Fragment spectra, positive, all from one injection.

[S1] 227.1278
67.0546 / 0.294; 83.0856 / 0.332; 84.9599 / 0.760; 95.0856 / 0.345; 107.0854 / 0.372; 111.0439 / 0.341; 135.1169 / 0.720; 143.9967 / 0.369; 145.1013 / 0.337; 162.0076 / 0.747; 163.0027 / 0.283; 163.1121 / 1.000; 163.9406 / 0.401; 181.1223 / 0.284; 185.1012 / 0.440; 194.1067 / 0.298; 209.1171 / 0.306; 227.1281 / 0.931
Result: Best ion formula, uncertain: C12H19O4+. Confidence 0.72. RT = 4.9 min.
Peaks: 227.1281 = C12H19O4+ (precursor); 209.1171 = C12H17O3+; 181.1223 = C11H17O2+; 163.1121 = C11H15O+; 145.1013 = C11H13+; 135.1169 = C10H15+; 111.0439 = C6H7O2+; 107.0854 = C8H11+; 95.0856 = C7H11+; 83.0856 = C6H11+; 67.0546 = C5H7+

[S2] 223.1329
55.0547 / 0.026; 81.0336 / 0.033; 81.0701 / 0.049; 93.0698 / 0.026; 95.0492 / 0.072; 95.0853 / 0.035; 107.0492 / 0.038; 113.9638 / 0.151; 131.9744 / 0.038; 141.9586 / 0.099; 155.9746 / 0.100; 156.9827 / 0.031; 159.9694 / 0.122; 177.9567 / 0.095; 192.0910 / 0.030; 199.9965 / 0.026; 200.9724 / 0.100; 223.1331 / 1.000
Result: Ion formula C13H19O3+; adduct and structure open. This ion alone may not settle the call. RT = 4.9 min

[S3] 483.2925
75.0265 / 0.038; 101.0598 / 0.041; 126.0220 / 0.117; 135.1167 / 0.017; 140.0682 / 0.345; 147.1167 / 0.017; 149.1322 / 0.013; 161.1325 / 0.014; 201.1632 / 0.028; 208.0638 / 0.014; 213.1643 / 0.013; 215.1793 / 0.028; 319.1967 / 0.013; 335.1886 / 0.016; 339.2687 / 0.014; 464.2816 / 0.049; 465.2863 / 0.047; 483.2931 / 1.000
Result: Best ion formula, uncertain: C24H44NaO8+. This ion alone may not settle the call. RT = 5.1 min

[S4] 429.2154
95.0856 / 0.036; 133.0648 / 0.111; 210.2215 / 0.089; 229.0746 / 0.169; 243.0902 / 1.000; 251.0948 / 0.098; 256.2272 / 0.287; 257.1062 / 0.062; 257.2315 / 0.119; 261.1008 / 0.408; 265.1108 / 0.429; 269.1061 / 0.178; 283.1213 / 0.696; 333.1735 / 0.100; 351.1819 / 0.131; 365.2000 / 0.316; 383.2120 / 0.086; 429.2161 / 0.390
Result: Mass differences fit CH2O2 + H2O to 365.2000. Formula candidates: C19H33N4O5S+ (94% of fragment height). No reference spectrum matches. RT = 5.1 min

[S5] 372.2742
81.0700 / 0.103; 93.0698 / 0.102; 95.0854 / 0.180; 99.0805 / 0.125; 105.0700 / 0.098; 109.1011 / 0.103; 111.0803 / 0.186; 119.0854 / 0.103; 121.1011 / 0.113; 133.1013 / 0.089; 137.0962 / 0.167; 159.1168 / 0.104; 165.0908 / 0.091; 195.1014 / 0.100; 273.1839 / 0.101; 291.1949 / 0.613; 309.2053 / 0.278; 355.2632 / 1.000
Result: Best ion formula, uncertain: C20H38NO5+. Confidence 0.67. RT = 5.1 min.
Peaks: 309.2053 = C18H29O4+; 291.1949 = C18H27O3+; 273.1839 = C18H25O2+; 195.1014 = C11H15O3+; 165.0908 = C10H13O2+; 159.1168 = C12H15+; 137.0962 = C9H13O+; 133.1013 = C10H13+; 121.1011 = C9H13+; 119.0854 = C9H11+; 111.0803 = C7H11O+; 109.1011 = C8H13+; 105.0700 = C8H9+; 99.0805 = C6H11O+; 95.0854 = C7H11+; 93.0698 = C7H9+; 81.0700 = C6H9+

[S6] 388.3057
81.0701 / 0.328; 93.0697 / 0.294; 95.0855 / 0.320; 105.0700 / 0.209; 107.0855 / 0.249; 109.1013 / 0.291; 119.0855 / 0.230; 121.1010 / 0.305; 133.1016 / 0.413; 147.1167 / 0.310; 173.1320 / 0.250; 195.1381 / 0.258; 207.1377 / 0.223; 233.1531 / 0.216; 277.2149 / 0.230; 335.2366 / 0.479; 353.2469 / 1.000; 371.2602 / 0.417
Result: Fragments with one fitting formula: 173.1320 C13H17+, 147.1167 C11H15+, 133.1016 C10H13+, 121.1010 C9H13+, 119.0855 C9H11+, 109.1013 C8H13+, 107.0855 C8H11+, 105.0700 C8H9+, 95.0855 C7H11+, 93.0697 C7H9+, 81.0701 C6H9+. No formula scored well. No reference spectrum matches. RT = 5.2 min

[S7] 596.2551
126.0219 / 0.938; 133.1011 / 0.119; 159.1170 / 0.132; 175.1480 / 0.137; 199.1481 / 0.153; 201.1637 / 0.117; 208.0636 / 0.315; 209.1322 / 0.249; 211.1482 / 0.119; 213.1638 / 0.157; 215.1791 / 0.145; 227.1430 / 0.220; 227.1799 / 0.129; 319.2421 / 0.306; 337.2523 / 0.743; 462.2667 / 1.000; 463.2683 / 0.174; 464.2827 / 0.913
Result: [M+H]+ of C26H45NO10S2; a weak lead is 3-Sulfocholyltaurine, CC(CCC(=O)NCCS(=O)(=O)O)C1CCC2C3C(O)CC4CC(OS(=O)(=O)O)CCC4(C)C3CC(O)C12C or something close to it. Class: Steroids and steroid derivatives. Confidence 0.52. RT = 5.3 min.
Peaks: 337.2523 = C24H33O+; 319.2421 = C24H31+; 227.1799 = C17H23+; 227.1430 = C16H19O+; 215.1791 = C16H23+; 213.1638 = C16H21+; 211.1482 = C16H19+; 209.1322 = C16H17+; 208.0636 = C7H14NO4S+; 201.1637 = C15H21+; 199.1481 = C15H19+; 175.1480 = C13H19+; 159.1170 = C12H15+; 133.1011 = C10H13+; 126.0219 = C2H8NO3S+
Ranked candidates for C26H45NO10S2 [M+H]+: 3-Sulfocholyltaurine, CC(CCC(=O)NCCS(=O)(=O)O)C1CCC2C3C(O)CC4CC(OS(=O)(=O)O)CCC4(C)C3CC(O)C12C (0.17); CC(CCC(=O)NCCS(=O)(=O)O)C1CCC2C3C(OS(=O)(=O)O)CC4CC(O)CCC4(C)C3CC(O)C12C (0.09); CC(CCC(=O)NCCS(=O)(=O)O)C1CCC2C3C(OS(=O)(=O)O)C(O)C4CC(O)CCC4(C)C3CCC12C (0.05); none of these (0.69)

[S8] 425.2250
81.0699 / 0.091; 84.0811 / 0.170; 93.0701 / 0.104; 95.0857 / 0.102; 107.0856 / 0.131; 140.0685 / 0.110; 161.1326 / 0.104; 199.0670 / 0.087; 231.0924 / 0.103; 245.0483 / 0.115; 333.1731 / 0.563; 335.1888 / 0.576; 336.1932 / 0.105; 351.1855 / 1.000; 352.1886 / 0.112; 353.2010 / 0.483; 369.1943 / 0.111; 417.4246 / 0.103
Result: Fragments with one fitting formula: 161.1326 C12H17+, 107.0856 C8H11+, 95.0857 C7H11+, 93.0701 C7H9+, 84.0811 C5H10N+, 81.0699 C6H9+. No formula scored well. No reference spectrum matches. RT = 5.3 min

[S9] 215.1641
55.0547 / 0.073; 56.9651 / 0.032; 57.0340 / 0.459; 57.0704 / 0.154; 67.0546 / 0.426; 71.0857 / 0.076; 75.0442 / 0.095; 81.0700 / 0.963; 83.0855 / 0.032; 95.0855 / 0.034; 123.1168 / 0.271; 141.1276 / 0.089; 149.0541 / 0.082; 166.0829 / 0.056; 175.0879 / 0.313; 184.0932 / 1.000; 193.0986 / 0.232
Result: Best ion formula, uncertain: C12H23O3+. Confidence 0.80. RT = 5.3 min.
Peaks: 141.1276 = C9H17O+; 123.1168 = C9H15+; 81.0700 = C6H9+; 75.0442 = C3H7O2+; 71.0857 = C5H11+; 67.0546 = C5H7+; 57.0704 = C4H9+; 57.0340 = C3H5O+; 55.0547 = C4H7+

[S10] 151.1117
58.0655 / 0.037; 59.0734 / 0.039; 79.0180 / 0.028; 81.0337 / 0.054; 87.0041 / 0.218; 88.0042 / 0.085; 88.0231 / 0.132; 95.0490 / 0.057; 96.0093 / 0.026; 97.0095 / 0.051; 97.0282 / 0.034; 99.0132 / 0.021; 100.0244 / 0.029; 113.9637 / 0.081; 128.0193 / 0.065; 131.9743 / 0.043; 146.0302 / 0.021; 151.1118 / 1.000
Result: Best ion formula, uncertain: C10H15O+. RT = 5.3 min

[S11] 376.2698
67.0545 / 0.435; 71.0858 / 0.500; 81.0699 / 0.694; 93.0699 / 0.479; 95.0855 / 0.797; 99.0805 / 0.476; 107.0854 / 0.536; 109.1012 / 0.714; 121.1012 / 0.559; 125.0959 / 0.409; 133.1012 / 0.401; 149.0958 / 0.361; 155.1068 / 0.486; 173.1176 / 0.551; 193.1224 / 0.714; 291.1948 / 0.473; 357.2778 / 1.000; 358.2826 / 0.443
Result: Fragments with one fitting formula: 173.1176 C9H17O3+, 155.1068 C9H15O2+, 133.1012 C10H13+, 121.1012 C9H13+, 109.1012 C8H13+, 107.0854 C8H11+, 95.0855 C7H11+, 93.0699 C7H9+, 81.0699 C6H9+, 71.0858 C5H11+, 67.0545 C5H7+. No formula scored well. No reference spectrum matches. RT = 5.4 min

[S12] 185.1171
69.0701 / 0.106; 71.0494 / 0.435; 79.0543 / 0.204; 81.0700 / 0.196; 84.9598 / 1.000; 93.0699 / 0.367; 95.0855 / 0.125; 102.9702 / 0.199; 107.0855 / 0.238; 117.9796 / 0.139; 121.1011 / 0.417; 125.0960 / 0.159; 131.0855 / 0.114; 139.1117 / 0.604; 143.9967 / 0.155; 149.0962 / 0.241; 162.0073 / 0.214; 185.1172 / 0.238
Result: Ion C10H17O3+, likely [M+H]+ of C10H16O3; structure open. Confidence 0.74. RT = 5.4 min.
Peaks: 185.1172 = C10H17O3+ (precursor); 149.0962 = C10H13O+; 139.1117 = C9H15O+; 131.0855 = C10H11+; 125.0960 = C8H13O+; 121.1011 = C9H13+; 107.0855 = C8H11+; 95.0855 = C7H11+; 93.0699 = C7H9+; 81.0700 = C6H9+; 79.0543 = C6H7+; 71.0494 = C4H7O+; 69.0701 = C5H9+

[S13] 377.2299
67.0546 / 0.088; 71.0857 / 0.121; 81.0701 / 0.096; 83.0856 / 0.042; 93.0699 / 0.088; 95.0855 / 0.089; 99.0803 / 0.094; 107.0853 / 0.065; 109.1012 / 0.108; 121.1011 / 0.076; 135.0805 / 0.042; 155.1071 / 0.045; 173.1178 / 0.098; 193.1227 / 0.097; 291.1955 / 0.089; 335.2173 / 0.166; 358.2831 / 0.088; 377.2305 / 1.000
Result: Fragments with one fitting formula: 173.1178 C9H17O3+, 155.1071 C9H15O2+, 121.1011 C9H13+, 109.1012 C8H13+, 107.0853 C8H11+, 95.0855 C7H11+, 93.0699 C7H9+, 83.0856 C6H11+, 81.0701 C6H9+, 71.0857 C5H11+, 67.0546 C5H7+. No formula scored well. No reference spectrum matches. RT = 5.5 min

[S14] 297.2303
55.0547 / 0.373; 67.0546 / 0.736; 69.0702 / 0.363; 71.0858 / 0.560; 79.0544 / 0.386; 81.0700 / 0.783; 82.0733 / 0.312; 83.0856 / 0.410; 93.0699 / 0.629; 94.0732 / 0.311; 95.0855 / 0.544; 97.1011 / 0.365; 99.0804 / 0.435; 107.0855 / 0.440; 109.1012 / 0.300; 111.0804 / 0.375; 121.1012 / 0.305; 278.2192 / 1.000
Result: Fragments with one fitting formula: 121.1012 C9H13+, 109.1012 C8H13+, 107.0855 C8H11+, 97.1011 C7H13+, 95.0855 C7H11+, 93.0699 C7H9+, 83.0856 C6H11+, 81.0700 C6H9+, 79.0544 C6H7+, 71.0858 C5H11+, 69.0702 C5H9+, 67.0546 C5H7+, 55.0547 C4H7+. No formula scored well. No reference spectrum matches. RT = 5.6 min

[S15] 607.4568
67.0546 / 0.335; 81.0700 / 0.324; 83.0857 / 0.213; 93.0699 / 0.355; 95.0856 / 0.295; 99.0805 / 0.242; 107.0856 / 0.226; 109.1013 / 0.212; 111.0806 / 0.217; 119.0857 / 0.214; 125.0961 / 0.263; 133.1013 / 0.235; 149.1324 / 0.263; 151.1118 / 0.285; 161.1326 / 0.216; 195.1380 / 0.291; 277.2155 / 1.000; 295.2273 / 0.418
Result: Formula candidates: C36H63O7+ (100% of fragment height). Top candidate: [M+H]+ of C36H62O7. Assuming C36H63O7+: assigned ions: 295.2273 C18H31O3+, 277.2155 C18H29O2+, 195.1380 C12H19O2+, 161.1326 C12H17+, 151.1118 C10H15O+, 149.1324 C11H17+, 133.1013 C10H13+, 125.0961 C8H13O+, 119.0857 C9H11+, 111.0806 C7H11O+, 109.1013 C8H13+, 107.0856 C8H11+, 99.0805 C6H11O+, 95.0856 C7H11+, 93.0699 C7H9+, 83.0857 C6H11+, 81.0700 C6H9+, 67.0546 C5H7+. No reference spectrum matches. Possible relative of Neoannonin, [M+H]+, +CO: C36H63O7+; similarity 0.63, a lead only. RT = 5.6 min

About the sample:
Source: Mus musculus
Acquired on: Q Exactive
Preparation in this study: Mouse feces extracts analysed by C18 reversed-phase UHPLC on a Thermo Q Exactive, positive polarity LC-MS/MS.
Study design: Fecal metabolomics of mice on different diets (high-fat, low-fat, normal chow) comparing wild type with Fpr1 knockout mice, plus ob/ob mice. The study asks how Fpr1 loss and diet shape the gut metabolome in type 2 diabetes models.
Medium: high-fat diet
Material: feces
Data set: SEED - Fpr1
